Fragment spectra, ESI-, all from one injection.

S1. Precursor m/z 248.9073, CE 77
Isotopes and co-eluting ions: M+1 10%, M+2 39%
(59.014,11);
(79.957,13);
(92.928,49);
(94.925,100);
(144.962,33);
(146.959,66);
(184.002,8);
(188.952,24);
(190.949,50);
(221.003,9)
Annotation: Likely inorganic or metal-containing ion. It comes off at 105 s.

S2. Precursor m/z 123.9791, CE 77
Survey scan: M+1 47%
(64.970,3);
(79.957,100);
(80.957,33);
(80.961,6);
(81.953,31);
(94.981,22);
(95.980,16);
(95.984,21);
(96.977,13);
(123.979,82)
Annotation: Ion C2H3O4S-, likely [M-H]- of C2H4O4S; structure open. What was isolated is the M+1 isotope of that ion. It comes off at 102 s.

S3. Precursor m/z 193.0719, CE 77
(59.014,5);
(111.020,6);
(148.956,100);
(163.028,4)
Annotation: Composition C7H13O6-; not identified further. A better scan would help confirm this. Much of the strong signal is not assigned to this ion. The spectrum may be mixed. It comes off at 104 s.

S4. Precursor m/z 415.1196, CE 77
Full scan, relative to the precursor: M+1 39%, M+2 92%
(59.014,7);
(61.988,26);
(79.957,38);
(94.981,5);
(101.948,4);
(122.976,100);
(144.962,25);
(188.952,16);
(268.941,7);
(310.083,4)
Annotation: Low-mass fragments fit 59.014 C2H3O2-. It comes off at 104 s.

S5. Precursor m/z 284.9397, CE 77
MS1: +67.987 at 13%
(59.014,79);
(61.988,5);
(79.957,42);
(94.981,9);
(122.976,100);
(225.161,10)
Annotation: Tentative formulas, best first: C8H7Cl2O5S-, score 0.55. If right, neutral C8H8Cl2O5S, [M-H]-. Under C8H7Cl2O5S-: assigned ions: 122.976 C2H3O4S-, 94.981 CH3O3S-, 59.014 C2H3O2-. It comes off at 105 s.

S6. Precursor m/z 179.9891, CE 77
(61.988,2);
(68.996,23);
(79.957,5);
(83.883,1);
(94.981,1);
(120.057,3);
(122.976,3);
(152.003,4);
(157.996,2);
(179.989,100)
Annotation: Tentative composition C3F6NO-. A better scan would help confirm this. It comes off at 105 s.
Annotated peaks: 68.996: CF3- loss of C2F3NO; 179.989: C3F6NO- (precursor)

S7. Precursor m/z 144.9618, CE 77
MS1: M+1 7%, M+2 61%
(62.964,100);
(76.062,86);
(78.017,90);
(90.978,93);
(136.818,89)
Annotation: Composition C6H3Cl2-; not identified further. Possibly formed in the source. Much of the strong signal is not assigned to this ion. It comes off at 102 s.

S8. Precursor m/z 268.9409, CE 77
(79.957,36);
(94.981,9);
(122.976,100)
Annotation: Likely inorganic or metal-containing ion. It comes off at 103 s.

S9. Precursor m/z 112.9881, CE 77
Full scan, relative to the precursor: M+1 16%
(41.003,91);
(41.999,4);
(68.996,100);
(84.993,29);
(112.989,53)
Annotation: Neutral losses: CO to 84.993. Low-mass fragments fit 41.003 C2HO-. It comes off at 104 s.

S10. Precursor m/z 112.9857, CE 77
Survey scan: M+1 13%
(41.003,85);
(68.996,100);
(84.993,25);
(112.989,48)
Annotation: Neutral losses: CO2 to 68.996. Low-mass fragments fit 41.003 C2HO-. It comes off at 105 s.

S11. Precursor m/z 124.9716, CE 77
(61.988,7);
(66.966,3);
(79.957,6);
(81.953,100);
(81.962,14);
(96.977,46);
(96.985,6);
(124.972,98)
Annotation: Likely inorganic or metal-containing ion. It comes off at 102 s.

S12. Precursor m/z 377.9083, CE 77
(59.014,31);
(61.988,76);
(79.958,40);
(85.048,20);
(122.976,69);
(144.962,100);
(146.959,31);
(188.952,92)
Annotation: Likely inorganic or metal-containing ion. It comes off at 103 s.

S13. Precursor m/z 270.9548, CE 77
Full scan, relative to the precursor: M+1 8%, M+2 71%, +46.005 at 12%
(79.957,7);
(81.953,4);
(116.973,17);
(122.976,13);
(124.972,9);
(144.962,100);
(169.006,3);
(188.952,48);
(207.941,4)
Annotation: Likely inorganic or metal-containing ion. It comes off at 102 s.

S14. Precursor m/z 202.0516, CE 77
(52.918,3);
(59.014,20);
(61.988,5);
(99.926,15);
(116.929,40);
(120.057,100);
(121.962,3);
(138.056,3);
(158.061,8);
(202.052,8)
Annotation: Low-mass fragments fit 120.057 C6H6N3-. The spectrum may be mixed. It comes off at 104 s.

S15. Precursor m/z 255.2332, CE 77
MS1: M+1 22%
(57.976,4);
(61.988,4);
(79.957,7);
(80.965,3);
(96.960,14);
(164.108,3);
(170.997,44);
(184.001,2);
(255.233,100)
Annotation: Tentative composition C16H31O2-. It comes off at 104 s.

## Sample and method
Source: Mus musculus
Acquired on: Thermo orbitrap exploris 240
Preparation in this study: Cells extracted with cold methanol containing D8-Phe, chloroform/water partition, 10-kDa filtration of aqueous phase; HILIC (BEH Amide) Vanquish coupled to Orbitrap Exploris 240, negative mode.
Sample metadata: treatment: 13C-labelled BCAA (Leu, Ile, Val) tracer; genotype: control (empty vector); time: 24 h; material: differentiated brown adipocytes; chromatography: HILIC; ACQUITY UPLC BEH Amide (100 × 2.1mm, 1.7um)
Dataset: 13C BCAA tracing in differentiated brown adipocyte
